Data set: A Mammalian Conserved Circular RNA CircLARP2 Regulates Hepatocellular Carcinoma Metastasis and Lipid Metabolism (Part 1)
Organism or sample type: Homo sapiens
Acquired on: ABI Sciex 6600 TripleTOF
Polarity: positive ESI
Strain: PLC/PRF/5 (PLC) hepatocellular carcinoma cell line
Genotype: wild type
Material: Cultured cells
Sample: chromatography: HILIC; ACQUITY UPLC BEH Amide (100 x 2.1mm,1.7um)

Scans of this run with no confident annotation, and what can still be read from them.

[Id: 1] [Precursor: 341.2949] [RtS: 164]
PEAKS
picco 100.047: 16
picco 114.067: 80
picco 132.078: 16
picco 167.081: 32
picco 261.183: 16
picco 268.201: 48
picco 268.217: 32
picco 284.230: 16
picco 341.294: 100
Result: Tentative composition C21H39O3+. What was isolated is the M+2 isotope of that ion. Confidence 0.56. The spectrum may be mixed.

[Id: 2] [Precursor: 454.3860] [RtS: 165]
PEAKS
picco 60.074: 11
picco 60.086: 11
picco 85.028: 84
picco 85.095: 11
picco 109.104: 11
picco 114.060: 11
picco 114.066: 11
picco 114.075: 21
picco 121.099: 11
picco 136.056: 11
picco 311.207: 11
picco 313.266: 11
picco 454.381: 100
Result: Candidate ion formulas, none certain: C27H52NO4+ (score 0.09, explains 27%). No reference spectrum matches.

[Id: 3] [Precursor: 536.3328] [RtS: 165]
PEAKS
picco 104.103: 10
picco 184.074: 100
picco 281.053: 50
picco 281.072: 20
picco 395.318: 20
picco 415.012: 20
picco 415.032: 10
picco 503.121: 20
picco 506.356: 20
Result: Candidate ion formulas, none certain: C26H51NO8P+ (score 0.13, explains 57%). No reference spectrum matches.

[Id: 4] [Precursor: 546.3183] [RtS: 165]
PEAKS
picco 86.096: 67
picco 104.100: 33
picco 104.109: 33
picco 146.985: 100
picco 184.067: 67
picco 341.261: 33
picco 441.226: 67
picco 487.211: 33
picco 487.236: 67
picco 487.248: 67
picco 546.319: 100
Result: Ion formula C25H50NNaO8P+; adduct and structure open. This ion alone may not settle the call.

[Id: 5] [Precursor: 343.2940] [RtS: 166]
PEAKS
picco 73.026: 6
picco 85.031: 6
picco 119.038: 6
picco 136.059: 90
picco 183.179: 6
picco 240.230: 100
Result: Tentative composition C19H39N2O3+. Likely class: Carboxylic acids and derivatives. A better scan would help confirm this. Confidence 0.82.
Annotated peaks: 240.230: C15H30NO+ (loss of C4H9NO2)

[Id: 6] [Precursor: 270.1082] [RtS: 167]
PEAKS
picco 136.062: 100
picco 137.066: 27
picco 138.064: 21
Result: Neutral losses: C5H8O4 to 138.064. Candidate ion formulas, none certain: C11H16N3O5+ (score 0.47, explains 64%). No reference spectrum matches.

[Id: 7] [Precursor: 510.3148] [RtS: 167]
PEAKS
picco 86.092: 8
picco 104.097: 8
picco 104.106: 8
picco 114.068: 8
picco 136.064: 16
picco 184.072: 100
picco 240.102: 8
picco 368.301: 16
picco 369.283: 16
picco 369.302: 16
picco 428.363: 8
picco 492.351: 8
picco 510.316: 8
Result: Tentative composition C24H49NO8P+. Likely class: Glycerophospholipids. Confidence 0.74.
Annotated peaks: 104.106: C5H14NO+; 184.072: C5H15NO4P+; 240.102: C15H14NO2+; 369.302: C22H41O4+ (loss of C2H8NO4P); 510.316: C24H49NO8P+ (precursor)

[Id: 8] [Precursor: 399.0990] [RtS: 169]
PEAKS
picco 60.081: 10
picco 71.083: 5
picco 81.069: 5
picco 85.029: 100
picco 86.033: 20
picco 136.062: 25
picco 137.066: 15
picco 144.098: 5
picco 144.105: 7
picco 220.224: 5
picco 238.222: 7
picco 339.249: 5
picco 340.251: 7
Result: By mass alone: 85.029 C4H5O2+, 60.081 C3H10N+. Formula: undetermined. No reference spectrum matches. The spectrum may be mixed.

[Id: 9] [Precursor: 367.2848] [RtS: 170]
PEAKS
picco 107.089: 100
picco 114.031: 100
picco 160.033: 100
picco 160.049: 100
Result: Tentative composition C22H39O4+. This ion alone may not settle the call. Much of the strong signal is not assigned to this ion.

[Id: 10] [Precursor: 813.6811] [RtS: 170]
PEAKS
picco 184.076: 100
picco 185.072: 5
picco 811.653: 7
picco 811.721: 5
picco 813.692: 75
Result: Likely the lipid SM 42:2;O2 (C47H93N2O6P, [M+H]+). Confidence 0.88.
Annotated peaks: 184.076: C12H10NO+; 813.692: C47H94N2O6P+ (precursor)

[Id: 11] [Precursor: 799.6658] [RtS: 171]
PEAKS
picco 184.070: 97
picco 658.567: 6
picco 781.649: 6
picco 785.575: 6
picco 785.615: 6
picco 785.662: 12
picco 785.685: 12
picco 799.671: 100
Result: Tentative composition C46H92N2O6P+.

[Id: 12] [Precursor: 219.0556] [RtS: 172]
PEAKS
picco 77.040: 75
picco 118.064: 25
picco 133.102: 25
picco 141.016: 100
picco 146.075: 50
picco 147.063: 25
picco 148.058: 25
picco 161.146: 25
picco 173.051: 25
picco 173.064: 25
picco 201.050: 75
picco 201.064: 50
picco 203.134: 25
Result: Neutral losses: CH2O2 to 173.051. Formula: undetermined. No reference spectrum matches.

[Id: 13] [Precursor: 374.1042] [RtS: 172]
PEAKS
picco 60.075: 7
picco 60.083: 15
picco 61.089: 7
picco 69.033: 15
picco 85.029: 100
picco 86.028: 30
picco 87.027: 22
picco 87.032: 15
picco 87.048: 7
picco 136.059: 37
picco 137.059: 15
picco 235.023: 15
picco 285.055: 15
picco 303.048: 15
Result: By mass alone: 85.029 C4H5O2+. Candidate ion formulas, none certain: C13H21NNaO10+ (score 0.11, explains 68%). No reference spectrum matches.

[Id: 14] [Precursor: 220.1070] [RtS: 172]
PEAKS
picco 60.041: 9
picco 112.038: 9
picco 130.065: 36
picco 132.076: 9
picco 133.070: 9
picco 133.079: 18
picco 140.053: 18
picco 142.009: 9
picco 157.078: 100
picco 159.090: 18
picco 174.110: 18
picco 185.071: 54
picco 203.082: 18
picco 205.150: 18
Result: Tentative composition C11H14N3O2+. The call may need more than this one scan. Much of the strong signal is not assigned to this ion.

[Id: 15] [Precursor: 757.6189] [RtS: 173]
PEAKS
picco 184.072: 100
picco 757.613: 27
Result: C43H86N2O6P+; most likely C43H85N2O6P as [M+H]+. No structure assigned. Likely class: Sphingolipids. Confidence 0.84.
Annotated peaks: 184.072: C5H15NO4P+; 757.613: C43H86N2O6P+ (precursor)

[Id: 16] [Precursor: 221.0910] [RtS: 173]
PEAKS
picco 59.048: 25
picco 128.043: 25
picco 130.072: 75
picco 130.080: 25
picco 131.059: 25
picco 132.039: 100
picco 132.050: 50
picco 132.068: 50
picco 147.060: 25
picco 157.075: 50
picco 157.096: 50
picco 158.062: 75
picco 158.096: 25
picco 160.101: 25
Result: Tentative composition C11H13N2O3+. The call may need more than this one scan. Much of the strong signal is not assigned to this ion.

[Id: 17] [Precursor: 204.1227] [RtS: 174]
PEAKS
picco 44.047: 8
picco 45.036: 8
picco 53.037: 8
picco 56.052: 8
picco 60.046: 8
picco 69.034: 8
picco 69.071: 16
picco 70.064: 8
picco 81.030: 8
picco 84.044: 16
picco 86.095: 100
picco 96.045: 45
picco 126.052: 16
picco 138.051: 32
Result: Tentative composition C9H18NO4+. Much of the strong signal is not assigned to this ion. The spectrum may be mixed.

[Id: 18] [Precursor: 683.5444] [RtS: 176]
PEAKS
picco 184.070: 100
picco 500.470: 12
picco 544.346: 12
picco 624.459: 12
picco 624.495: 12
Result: Tentative composition C39H76N2O5P+.

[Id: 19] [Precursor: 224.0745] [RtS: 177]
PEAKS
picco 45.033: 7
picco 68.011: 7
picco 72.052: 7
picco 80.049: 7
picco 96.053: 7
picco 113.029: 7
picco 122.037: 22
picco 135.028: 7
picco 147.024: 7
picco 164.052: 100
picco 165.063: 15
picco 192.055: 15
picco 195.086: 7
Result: Neutral losses: C2H4O2 to 164.052. By mass alone: 45.033 C2H5O+. Candidate ion formulas, none certain: C11H14NO2S+ (score 0.44, explains 49%). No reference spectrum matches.

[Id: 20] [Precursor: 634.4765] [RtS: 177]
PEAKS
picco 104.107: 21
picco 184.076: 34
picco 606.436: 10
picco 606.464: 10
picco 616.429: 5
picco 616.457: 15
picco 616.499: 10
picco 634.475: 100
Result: A weak lead: LPC 26:1, C34H68NO7P, [M+H]+. Confidence 0.64.
Annotated peaks: 104.107: C5H14NO+; 184.076: C12H10NO+; 634.475: C34H69NO7P+ (precursor)

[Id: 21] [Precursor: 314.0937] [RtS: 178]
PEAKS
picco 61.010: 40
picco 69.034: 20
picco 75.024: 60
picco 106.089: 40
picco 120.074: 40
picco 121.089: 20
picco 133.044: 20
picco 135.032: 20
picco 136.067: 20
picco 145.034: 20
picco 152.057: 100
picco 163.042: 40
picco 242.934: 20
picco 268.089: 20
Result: Neutral losses: CH2O2 to 268.089. By mass alone: 69.034 C4H5O+. Formula: undetermined. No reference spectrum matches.

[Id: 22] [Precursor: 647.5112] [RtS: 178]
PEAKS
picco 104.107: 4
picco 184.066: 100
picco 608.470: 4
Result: Tentative composition C35H72N2O6P+.

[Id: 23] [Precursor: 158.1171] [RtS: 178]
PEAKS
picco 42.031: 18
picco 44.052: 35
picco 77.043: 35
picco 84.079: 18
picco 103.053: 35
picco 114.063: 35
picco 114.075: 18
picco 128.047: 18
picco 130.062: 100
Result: Tentative composition C8H16NO2+. A better scan would help confirm this. Much of the strong signal is not assigned to this ion.

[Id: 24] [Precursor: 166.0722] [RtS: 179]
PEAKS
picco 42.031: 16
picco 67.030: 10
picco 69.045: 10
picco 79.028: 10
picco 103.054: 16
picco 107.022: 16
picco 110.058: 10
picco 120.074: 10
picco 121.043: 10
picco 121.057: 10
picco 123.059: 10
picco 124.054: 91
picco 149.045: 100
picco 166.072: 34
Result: Ion formula C6H8N5O+; adduct and structure open. A better scan would help confirm this.

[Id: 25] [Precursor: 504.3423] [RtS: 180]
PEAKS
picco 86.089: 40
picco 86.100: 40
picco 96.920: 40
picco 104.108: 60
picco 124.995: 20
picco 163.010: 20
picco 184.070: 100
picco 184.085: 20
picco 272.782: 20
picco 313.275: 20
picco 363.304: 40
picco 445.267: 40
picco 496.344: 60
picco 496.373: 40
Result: Tentative composition C26H51NO6P+. This ion alone may not settle the call.

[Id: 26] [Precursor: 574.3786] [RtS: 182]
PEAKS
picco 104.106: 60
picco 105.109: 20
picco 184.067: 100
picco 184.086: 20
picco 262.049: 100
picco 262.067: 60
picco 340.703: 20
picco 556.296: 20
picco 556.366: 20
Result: Tentative composition C28H58NNaO7P+. This ion alone may not settle the call.

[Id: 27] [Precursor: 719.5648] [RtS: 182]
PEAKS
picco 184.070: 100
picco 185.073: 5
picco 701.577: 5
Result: Tentative composition C39H80N2O7P+. A better scan would help confirm this.

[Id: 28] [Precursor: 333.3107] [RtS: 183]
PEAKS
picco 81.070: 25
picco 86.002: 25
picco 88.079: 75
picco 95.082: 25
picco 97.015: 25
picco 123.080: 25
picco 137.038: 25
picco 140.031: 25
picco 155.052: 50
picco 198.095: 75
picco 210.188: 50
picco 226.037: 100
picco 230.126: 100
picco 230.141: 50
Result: Tentative composition C18H41N2O3+. This ion alone may not settle the call. Much of the strong signal is not assigned to this ion. The spectrum may be mixed.

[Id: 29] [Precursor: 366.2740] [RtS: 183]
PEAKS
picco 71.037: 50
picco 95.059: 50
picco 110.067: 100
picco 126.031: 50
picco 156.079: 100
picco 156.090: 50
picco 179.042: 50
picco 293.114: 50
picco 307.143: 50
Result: Tentative composition C20H36N3O3+. Likely class: Carboxylic acids and derivatives. Confidence 0.71. The spectrum may be mixed.
Annotated peaks: 95.059: C5H7N2+; 156.079: C11H10N+
